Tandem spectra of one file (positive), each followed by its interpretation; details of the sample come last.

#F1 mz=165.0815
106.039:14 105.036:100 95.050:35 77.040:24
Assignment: Ion formula probably C10H11O2+. The selected precursor is its M+2 isotope peak. Elutes at 6.8 min.

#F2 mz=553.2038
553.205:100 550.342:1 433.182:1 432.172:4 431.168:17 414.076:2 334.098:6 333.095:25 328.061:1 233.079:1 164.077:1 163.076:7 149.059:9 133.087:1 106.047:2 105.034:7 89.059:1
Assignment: Likely formula C28H34O10 ([M+Na]+, ion C28H34NaO10+). Estimated probability 0.74. Elutes at 6.8 min.
Peak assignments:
  553.205: C28H34NaO10+ precursor
  163.076: C10H11O2+
  133.087: C6H13O3+
  105.034: C7H5O+
  89.059: C4H9O2+
Ranked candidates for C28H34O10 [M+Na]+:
  bis[2-(2-benzoyloxyethoxy)ethyl] hexanedioate, O=C(CCCCC(=O)OCCOCCOC(=O)c1ccccc1)OCCOCCOC(=O)c1ccccc1: 0.07
  O=C(CCC(=O)OCCOCCOC(=O)c1ccccc1)OCCCOCCCOC(=O)c1ccccc1 (in silico): 0.04
  not listed: 0.89

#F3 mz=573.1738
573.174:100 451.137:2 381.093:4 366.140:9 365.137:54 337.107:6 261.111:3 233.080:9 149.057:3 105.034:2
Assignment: Likely formula C30H30O10 ([M+Na]+, ion C30H30NaO10+). Estimated probability 0.76. Elutes at 6.7 min.
Peak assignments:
  573.174: C30H30NaO10+ precursor
  381.093: C19H18NaO7+
  149.057: C7H10NaO2+
  105.034: C7H5O+
Ranked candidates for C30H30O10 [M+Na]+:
  O=C(OCCOCCOC(=O)c1ccccc1C(=O)OCCOCCOC(=O)c1ccccc1)c1ccccc1 (in silico): 0.21
  not listed: 0.79

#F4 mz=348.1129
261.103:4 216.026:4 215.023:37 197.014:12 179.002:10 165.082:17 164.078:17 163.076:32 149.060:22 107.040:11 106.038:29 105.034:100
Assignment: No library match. Formula: undetermined. Elutes at 6.7 min.

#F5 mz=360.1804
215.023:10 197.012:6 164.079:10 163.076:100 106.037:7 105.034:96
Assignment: Tentatively Di(propylene glycol) dibenzoate, CC(COCC(C)OC(=O)c1ccccc1)OC(=O)c1ccccc1 (C20H22O5, [M+NH4]+). Class: Benzene and substituted derivatives. Estimated probability 0.62. Elutes at 6.8 min.
Peak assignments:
  163.076: C10H11O2+
  105.034: C7H5O+
Ranked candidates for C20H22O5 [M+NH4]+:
  Di(propylene glycol) dibenzoate, CC(COCC(C)OC(=O)c1ccccc1)OC(=O)c1ccccc1: 0.62
  2-(2-benzoyloxypropoxy)propyl benzoate, CC(COC(=O)c1ccccc1)OCC(C)OC(=O)c1ccccc1: 0.14
  2-(1-benzoyloxypropan-2-yloxy)propyl benzoate, CC(COC(=O)c1ccccc1)OC(C)COC(=O)c1ccccc1: 0.06
  3-(3-benzoyloxypropoxy)propyl benzoate, O=C(OCCCOCCCOC(=O)c1ccccc1)c1ccccc1: 0.04
  not listed: 0.14

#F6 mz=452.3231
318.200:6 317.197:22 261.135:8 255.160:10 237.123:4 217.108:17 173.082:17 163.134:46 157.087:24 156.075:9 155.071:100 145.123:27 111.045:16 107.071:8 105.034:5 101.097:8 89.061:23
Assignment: Tentatively Bis[2-(2-butoxyethoxy)ethyl] hexandioate, CCCCOCCOCCOC(=O)CCCCC(=O)OCCOCCOCCCC (C22H42O8, [M+NH4]+). Estimated probability 0.67. Elutes at 6.7 min.
Peak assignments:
  217.108: C10H17O5+
  173.082: C8H13O4+
  163.134: C8H19O3+
  157.087: C8H13O3+
  155.071: C8H11O3+
  145.123: C8H17O2+
  111.045: C6H7O2+
  107.071: C4H11O3+
  105.034: C7H5O+
  101.097: C6H13O+
  89.061: C4H9O2+
Ranked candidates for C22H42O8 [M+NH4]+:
  Bis[2-(2-butoxyethoxy)ethyl] hexandioate, CCCCOCCOCCOC(=O)CCCCC(=O)OCCOCCOCCCC: 0.67
  bis[2-[2-(2-methylpropoxy)ethoxy]ethyl] hexanedioate, CC(C)COCCOCCOC(=O)CCCCC(=O)OCCOCCOCC(C)C: 0.05
  not listed: 0.28

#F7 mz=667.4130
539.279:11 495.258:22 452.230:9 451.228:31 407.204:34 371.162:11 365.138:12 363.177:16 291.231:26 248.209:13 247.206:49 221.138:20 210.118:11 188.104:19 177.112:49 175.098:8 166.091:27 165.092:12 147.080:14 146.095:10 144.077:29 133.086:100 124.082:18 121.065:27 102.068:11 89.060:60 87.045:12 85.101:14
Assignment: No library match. Formula: undetermined. Small ions: 89.060 C4H9O2+, 87.045 C4H7O2+, 85.101 C6H13+. Often a marker: 89.060 (polyethylene glycol unit); isomers are possible. Elutes at 6.9 min.

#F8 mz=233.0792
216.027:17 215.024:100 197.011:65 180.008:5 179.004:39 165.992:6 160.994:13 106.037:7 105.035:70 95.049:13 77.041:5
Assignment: Ion formula C11H14NaO4+; adduct and structure open. Another ion of the same compound would help confirm this. Much of the strong signal is not assigned to this ion. Elutes at 6.7 min.

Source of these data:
Sample origin: Homo sapiens
Acquired on: maXis
Study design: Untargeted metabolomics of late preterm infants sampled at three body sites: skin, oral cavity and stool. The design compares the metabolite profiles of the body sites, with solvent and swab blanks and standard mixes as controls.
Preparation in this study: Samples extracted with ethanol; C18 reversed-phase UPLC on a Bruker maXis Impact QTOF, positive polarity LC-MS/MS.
Method: C18 RP-UPLC maXis Impact positive mode
Material: oral cavity swab
Clinical group: healthy late preterm infant
